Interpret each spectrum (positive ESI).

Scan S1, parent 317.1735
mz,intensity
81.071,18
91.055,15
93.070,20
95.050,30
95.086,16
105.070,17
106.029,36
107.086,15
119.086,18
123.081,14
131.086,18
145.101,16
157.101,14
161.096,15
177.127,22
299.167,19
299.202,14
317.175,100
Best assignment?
Ion formula C19H25O4+; adduct and structure open. A better scan would help confirm this. Retention time: 622 s.
Peak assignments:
  m/z 317.175 C19H25O4+ precursor
  m/z 177.127 C12H17O+
  m/z 161.096 C11H13O+
  m/z 157.101 C12H13+
  m/z 145.101 C11H13+
  m/z 131.086 C10H11+
  m/z 123.081 C8H11O+
  m/z 119.086 C9H11+
  m/z 107.086 C8H11+
  m/z 105.070 C8H9+
  m/z 95.086 C7H11+
  m/z 95.050 C6H7O+
  m/z 93.070 C7H9+
  m/z 91.055 C7H7+
  m/z 81.071 C6H9+

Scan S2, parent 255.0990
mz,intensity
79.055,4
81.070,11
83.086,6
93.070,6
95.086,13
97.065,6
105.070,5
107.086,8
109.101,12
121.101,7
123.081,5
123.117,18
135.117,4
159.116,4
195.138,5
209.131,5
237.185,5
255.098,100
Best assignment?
Tentative composition C14H16NaO3+. This spectrum alone may not be enough to confirm it. Retention time: 623 s.
Peak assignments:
  m/z 255.098 C14H16NaO3+ precursor
  m/z 159.116 C12H15+
  m/z 135.117 C10H15+
  m/z 123.081 C8H11O+
  m/z 121.101 C9H13+
  m/z 109.101 C8H13+
  m/z 107.086 C8H11+
  m/z 105.070 C8H9+
  m/z 97.065 C6H9O+
  m/z 95.086 C7H11+
  m/z 93.070 C7H9+
  m/z 83.086 C6H11+
  m/z 81.070 C6H9+
  m/z 79.055 C6H7+

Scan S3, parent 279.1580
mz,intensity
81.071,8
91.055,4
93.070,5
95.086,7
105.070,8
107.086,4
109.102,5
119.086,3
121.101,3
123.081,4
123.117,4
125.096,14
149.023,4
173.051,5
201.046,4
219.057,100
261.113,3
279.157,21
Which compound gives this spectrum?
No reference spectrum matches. No formula scored well. Low-mass fragments fit 125.096 C8H13O+, 109.102 C8H13+, 105.070 C8H9+, 95.086 C7H11+, 93.070 C7H9+, 81.071 C6H9+. Retention time: 625 s.

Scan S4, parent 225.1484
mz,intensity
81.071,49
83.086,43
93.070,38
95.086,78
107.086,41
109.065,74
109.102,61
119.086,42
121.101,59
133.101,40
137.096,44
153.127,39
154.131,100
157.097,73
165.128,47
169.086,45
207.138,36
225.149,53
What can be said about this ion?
Likely formula C13H20O3 ([M+H]+, ion C13H21O3+). Retention time: 625 s.
Peak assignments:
  m/z 225.149 C13H21O3+ precursor
  m/z 207.138 C13H19O2+
  m/z 169.086 C9H13O3+
  m/z 165.128 C11H17O+
  m/z 153.127 C10H17O+
  m/z 137.096 C9H13O+
  m/z 133.101 C10H13+
  m/z 121.101 C9H13+
  m/z 119.086 C9H11+
  m/z 109.102 C8H13+
  m/z 109.065 C7H9O+
  m/z 107.086 C8H11+
  m/z 95.086 C7H11+
  m/z 93.070 C7H9+
  m/z 83.086 C6H11+
  m/z 81.071 C6H9+

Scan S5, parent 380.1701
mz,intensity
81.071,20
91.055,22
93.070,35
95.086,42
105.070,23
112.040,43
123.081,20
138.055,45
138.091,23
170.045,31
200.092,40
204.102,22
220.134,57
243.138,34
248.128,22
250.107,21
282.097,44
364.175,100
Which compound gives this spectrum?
Ion formula C19H26NO7+; adduct and structure open. Retention time: 628 s.
Peak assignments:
  m/z 282.097 C13H16NO6+
  m/z 250.107 C13H16NO4+
  m/z 248.128 C14H18NO3+
  m/z 243.138 C16H19O2+
  m/z 220.134 C13H18NO2+
  m/z 204.102 C12H14NO2+
  m/z 200.092 C9H14NO4+
  m/z 170.045 C7H8NO4+
  m/z 138.091 C8H12NO+
  m/z 138.055 C7H8NO2+
  m/z 123.081 C8H11O+
  m/z 112.040 C5H6NO2+
  m/z 105.070 C8H9+
  m/z 95.086 C7H11+
  m/z 93.070 C7H9+
  m/z 91.055 C7H7+
  m/z 81.071 C6H9+

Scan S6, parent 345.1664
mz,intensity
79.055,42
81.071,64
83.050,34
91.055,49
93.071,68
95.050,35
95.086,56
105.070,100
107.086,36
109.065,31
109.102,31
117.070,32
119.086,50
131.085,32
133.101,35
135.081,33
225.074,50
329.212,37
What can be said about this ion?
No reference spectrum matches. No formula scored well. Low-mass fragments fit 135.081 C9H11O+, 133.101 C10H13+, 131.085 C10H11+, 119.086 C9H11+, 117.070 C9H9+, 109.102 C8H13+, 109.065 C7H9O+, 107.086 C8H11+, 105.070 C8H9+, 95.086 C7H11+, 95.050 C6H7O+, 93.071 C7H9+, 91.055 C7H7+, 83.050 C5H7O+, 79.055 C6H7+. Possible markers: 91.055 (benzyl or tropylium). Retention time: 629 s.

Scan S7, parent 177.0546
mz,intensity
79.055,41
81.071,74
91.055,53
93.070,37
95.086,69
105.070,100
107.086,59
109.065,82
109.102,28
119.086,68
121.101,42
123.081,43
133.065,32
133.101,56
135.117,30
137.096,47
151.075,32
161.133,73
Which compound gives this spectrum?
Ion formula C10H9O3+; adduct and structure open. Much of the strong signal is not assigned to this ion. Retention time: 629 s.

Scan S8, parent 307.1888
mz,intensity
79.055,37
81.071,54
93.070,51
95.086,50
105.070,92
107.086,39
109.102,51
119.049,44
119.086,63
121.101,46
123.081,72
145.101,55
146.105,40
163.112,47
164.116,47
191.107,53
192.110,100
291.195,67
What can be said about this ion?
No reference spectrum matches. No formula scored well. Low-mass fragments fit 163.112 C11H15O+, 145.101 C11H13+, 123.081 C8H11O+, 121.101 C9H13+, 119.086 C9H11+, 109.102 C8H13+, 107.086 C8H11+, 105.070 C8H9+, 95.086 C7H11+, 93.070 C7H9+, 79.055 C6H7+. Retention time: 630 s.

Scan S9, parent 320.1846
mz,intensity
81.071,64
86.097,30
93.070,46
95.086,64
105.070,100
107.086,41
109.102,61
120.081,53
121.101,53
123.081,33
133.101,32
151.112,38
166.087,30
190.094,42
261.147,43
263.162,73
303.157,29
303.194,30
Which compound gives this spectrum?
Likely formula C18H25NO4 ([M+H]+, ion C18H26NO4+). A better scan would help confirm this. Retention time: 631 s.
Peak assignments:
  m/z 166.087 C9H12NO2+
  m/z 151.112 C10H15O+
  m/z 133.101 C10H13+
  m/z 123.081 C8H11O+
  m/z 121.101 C9H13+
  m/z 120.081 C8H10N+
  m/z 109.102 C8H13+
  m/z 107.086 C8H11+
  m/z 105.070 C8H9+
  m/z 95.086 C7H11+
  m/z 93.070 C7H9+
  m/z 86.097 C5H12N+
  m/z 81.071 C6H9+

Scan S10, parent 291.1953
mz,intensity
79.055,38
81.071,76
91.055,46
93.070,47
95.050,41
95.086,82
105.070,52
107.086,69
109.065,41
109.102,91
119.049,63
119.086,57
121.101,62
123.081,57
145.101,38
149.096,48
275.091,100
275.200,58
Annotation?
Ion formula C18H27O3+; adduct and structure open. Retention time: 632 s.
Peak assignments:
  m/z 149.096 C10H13O+
  m/z 145.101 C11H13+
  m/z 123.081 C8H11O+
  m/z 121.101 C9H13+
  m/z 119.086 C9H11+
  m/z 119.049 C8H7O+
  m/z 109.102 C8H13+
  m/z 109.065 C7H9O+
  m/z 107.086 C8H11+
  m/z 105.070 C8H9+
  m/z 95.086 C7H11+
  m/z 95.050 C6H7O+
  m/z 93.070 C7H9+
  m/z 91.055 C7H7+
  m/z 81.071 C6H9+
  m/z 79.055 C6H7+

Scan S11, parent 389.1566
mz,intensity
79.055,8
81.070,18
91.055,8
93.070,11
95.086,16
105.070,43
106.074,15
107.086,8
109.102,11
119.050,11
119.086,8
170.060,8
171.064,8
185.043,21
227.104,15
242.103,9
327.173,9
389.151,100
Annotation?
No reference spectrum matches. No formula scored well. Neutral losses: C6H10O5 to 227.104. Low-mass fragments fit 119.086 C9H11+, 109.102 C8H13+, 105.070 C8H9+, 95.086 C7H11+, 93.070 C7H9+, 91.055 C7H7+, 81.070 C6H9+. Possible markers: 91.055 (benzyl or tropylium). Retention time: 632 s.

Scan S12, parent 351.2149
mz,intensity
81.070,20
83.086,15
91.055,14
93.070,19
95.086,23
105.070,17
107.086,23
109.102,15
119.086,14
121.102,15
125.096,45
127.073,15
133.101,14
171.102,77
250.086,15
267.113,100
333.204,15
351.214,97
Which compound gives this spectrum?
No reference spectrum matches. No formula scored well. Neutral losses: H2O to 333.204. Low-mass fragments fit 171.102 C9H15O3+, 133.101 C10H13+, 125.096 C8H13O+, 121.102 C9H13+, 119.086 C9H11+, 109.102 C8H13+, 107.086 C8H11+, 105.070 C8H9+, 95.086 C7H11+, 93.070 C7H9+, 91.055 C7H7+, 83.086 C6H11+, 81.070 C6H9+. Retention time: 633 s.

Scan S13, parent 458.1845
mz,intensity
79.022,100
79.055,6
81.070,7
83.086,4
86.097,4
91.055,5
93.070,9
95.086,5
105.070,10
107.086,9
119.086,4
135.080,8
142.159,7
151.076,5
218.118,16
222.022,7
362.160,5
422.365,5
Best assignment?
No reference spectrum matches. Formula candidates: C21H32NO8S+ (82% of fragment height). Assuming C21H32NO8S+: peaks explained: 362.160 C19H24NO6+, 222.022 C10H8NO3S+, 218.118 C13H16NO2+, 151.076 C9H11O2+, 135.080 C9H11O+, 119.086 C9H11+, 107.086 C8H11+, 105.070 C8H9+, 95.086 C7H11+, 93.070 C7H9+, 91.055 C7H7+, 83.086 C6H11+, 81.070 C6H9+, 79.055 C6H7+, 79.022 C2H7OS+. Retention time: 633 s.

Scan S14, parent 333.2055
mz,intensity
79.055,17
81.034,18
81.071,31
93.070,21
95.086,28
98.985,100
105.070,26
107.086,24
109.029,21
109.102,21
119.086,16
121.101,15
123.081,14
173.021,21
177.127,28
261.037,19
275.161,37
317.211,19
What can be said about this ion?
Tentative composition C20H29O4+. Retention time: 634 s.
Peak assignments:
  m/z 177.127 C12H17O+
  m/z 123.081 C8H11O+
  m/z 121.101 C9H13+
  m/z 119.086 C9H11+
  m/z 109.102 C8H13+
  m/z 109.029 C6H5O2+
  m/z 107.086 C8H11+
  m/z 105.070 C8H9+
  m/z 95.086 C7H11+
  m/z 93.070 C7H9+
  m/z 81.071 C6H9+
  m/z 81.034 C5H5O+
  m/z 79.055 C6H7+

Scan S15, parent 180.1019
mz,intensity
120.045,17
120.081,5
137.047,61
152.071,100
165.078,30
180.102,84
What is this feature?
Tentatively ethyl 4-(methylamino)benzoate, CCOC(=O)c1ccc(NC)cc1 (C10H13NO2, [M+H]+). Class: Benzene and substituted derivatives. Retention time: 634 s.
Peak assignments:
  m/z 180.102 C10H14NO2+ precursor
  m/z 165.078 C9H11NO2+•
  m/z 152.071 C8H10NO2+
  m/z 137.047 C7H7NO2+•
  m/z 120.081 C8H10N+
  m/z 120.045 C7H6NO+
Ranked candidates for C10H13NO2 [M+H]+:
  ethyl 4-(methylamino)benzoate, CCOC(=O)c1ccc(NC)cc1: 0.54
  other: 0.46

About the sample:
The study covers: Fungi, Bacteria, Eukaryota
Preparation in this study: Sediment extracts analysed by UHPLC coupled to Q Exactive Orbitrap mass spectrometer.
Material: ocean sediment
Method: UHPLC Q Exactive Orbitrap
Dataset: Ocean Sediments
Accession: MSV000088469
